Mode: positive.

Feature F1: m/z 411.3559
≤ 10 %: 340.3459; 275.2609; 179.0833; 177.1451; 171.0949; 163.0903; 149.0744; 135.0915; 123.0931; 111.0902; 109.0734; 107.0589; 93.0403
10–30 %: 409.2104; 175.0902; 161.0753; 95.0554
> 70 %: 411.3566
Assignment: By mass alone: 135.0915 C8H11N2+. No confident formula. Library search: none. Eluted at 7.9 min.

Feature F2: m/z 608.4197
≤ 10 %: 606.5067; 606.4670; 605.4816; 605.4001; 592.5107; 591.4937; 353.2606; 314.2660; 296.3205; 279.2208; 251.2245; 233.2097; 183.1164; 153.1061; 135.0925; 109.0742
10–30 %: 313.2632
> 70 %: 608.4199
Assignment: No confident formula. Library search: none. Eluted at 7.9 min.

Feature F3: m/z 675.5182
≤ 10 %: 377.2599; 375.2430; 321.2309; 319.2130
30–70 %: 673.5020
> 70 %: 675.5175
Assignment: Ion formula probably C39H72NaO7+. Eluted at 6.8 min.

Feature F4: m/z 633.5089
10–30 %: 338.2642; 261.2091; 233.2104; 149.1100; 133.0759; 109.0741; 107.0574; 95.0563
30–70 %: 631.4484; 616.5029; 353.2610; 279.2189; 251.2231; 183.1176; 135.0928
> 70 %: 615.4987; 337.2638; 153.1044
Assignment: By mass alone: 133.0759 C8H9N2+. No confident formula. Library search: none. Eluted at 7.0 min.

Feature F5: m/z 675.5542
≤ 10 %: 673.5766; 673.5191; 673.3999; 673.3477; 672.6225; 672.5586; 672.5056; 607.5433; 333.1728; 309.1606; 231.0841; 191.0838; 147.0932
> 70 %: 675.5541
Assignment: Likely inorganic or metal-containing ion. A better scan would help confirm this. (p = 0.78). Eluted at 8.8 min.

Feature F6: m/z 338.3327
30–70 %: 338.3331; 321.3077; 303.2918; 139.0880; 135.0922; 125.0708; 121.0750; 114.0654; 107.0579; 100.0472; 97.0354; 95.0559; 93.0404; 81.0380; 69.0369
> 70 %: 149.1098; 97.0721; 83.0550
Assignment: By mass alone: 125.0708 C6H9N2O+. No confident formula. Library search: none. Eluted at 6.8 min.

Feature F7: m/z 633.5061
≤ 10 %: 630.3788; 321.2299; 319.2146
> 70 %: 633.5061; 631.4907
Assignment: Formula candidates: C34H69N2O8+, score 0.45. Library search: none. Eluted at 7.7 min.

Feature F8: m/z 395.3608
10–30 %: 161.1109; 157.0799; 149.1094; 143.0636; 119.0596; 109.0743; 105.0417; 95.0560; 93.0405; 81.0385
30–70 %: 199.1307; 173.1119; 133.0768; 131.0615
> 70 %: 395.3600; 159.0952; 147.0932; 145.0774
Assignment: No confident formula. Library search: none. Eluted at 6.9 min.

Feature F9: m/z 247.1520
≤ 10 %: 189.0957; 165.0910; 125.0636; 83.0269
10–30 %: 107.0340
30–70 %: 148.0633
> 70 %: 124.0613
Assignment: No confident formula. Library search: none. Eluted at 7.1 min.

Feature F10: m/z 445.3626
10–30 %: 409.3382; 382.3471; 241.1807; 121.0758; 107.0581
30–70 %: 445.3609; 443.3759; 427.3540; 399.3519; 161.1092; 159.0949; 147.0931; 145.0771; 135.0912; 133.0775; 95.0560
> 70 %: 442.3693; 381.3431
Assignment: By mass alone: 121.0758 C7H9N2+. No confident formula. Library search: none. Eluted at 6.6 min.

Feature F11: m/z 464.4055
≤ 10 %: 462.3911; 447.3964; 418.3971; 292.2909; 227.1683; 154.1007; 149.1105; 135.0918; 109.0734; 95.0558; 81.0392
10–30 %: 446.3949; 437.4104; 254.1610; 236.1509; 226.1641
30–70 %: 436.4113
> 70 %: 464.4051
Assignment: Neutral losses: H2O to 446.3949. By mass alone: 135.0918 C8H11N2+. No confident formula. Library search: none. Eluted at 7.1 min.

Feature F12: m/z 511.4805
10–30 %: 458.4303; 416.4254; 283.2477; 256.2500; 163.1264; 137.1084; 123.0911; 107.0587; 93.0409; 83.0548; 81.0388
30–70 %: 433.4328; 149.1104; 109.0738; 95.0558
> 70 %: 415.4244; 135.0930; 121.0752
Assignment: Neutral losses: C6H6 to 433.4328. No confident formula. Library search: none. Eluted at 7.4 min.

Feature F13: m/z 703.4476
≤ 10 %: 701.5372; 700.5698; 608.3962; 552.3275; 496.2747; 440.2049; 395.3684 [C29H47+]; 355.0662; 223.0473; 140.0445
10–30 %: 701.4133; 439.2007 [C24H33NaO4P+]
30–70 %: 663.4534 [C42H64O4P+ (HNaO lost)]
> 70 %: 607.3921 [C38H56O4P+ (C4H9NaO lost)]; 551.3269; 495.2634 [C28H41NaO4P+]
Assignment: Ion formula probably C42H65NaO5P+. (p = 0.87). Eluted at 8.5 min.

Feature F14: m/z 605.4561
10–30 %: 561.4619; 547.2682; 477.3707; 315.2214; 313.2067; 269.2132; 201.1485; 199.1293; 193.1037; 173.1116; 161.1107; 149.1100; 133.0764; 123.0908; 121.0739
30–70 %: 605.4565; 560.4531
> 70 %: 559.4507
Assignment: Neutral losses: CH2O2 to 559.4507. By mass alone: 133.0764 C8H9N2+. No confident formula. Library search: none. Eluted at 6.7 min.

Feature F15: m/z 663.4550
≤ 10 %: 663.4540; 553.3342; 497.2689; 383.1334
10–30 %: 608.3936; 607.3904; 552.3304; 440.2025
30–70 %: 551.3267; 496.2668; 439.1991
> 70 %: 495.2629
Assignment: Ion formula C42H64O4P+; adduct and structure open. A better scan would help confirm this. Eluted at 8.4 min.

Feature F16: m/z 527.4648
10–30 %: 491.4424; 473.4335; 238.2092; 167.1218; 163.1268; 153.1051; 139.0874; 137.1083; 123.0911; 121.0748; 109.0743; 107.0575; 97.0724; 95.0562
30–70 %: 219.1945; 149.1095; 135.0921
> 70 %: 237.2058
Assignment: Neutral losses: 2 H2O to 491.4424. By mass alone: 135.0921 C8H11N2+. No confident formula. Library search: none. Eluted at 7.0 min.

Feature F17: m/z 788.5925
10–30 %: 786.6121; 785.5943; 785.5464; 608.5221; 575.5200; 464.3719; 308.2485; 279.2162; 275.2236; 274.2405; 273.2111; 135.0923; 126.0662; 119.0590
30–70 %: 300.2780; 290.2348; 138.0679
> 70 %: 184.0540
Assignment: By mass alone: 126.0662 C5H8N3O+. No confident formula. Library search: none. Eluted at 6.7 min.

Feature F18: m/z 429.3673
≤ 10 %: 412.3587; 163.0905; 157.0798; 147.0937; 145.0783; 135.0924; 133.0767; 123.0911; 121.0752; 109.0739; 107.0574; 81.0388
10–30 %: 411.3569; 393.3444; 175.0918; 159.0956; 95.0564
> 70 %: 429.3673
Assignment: Neutral losses: H2O to 411.3569, 2 H2O to 393.3444. No confident formula. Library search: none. Eluted at 7.0 min.

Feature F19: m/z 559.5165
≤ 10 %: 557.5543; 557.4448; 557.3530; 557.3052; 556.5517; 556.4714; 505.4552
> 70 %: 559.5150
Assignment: Likely inorganic or metal-containing ion. A better scan would help confirm this. (p = 0.74). Eluted at 8.7 min.

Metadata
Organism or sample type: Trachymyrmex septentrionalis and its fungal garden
Acquired on: impact HD
Extract: dichloromethane:methanol 2:1
Chamber: bottom
Material: fungus garden
Latitude and longitude as deposited: 39.71 N, 74.66 W
Title: Trachymyrmex septentrionalis fungus gardens - NJ2017-NC2019
MassIVE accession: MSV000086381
